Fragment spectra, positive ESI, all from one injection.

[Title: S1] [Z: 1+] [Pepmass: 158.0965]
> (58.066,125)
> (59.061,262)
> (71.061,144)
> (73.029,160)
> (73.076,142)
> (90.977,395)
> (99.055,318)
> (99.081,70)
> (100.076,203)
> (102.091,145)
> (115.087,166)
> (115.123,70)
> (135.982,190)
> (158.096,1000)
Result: Best ion formula, uncertain: C11H12N+. This ion alone may not settle the call. RT 7.5 min.

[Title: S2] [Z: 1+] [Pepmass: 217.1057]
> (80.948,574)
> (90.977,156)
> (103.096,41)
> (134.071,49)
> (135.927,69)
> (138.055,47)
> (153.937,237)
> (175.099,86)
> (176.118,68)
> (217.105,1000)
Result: Likely inorganic or metal-containing ion. This scan alone may not settle the call. Estimated probability 0.75. RT 7.5 min.

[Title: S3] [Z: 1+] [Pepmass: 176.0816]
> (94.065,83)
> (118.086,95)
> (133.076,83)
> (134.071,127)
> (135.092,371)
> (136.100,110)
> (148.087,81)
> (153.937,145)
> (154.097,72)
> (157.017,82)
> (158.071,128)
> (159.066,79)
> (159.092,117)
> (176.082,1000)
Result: Likely formula C9H9N3O ([M+H]+, ion C9H10N3O+). RT 7.6 min.

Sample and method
Source given for the study: environmental samples
MS platform: Q Exactive
Study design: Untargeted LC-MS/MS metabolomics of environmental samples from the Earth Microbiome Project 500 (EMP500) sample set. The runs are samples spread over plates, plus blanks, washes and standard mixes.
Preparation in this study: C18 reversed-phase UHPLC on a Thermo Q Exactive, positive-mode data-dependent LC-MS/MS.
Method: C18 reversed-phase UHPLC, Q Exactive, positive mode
Project: EMP 500 Metabolomics
Keywords: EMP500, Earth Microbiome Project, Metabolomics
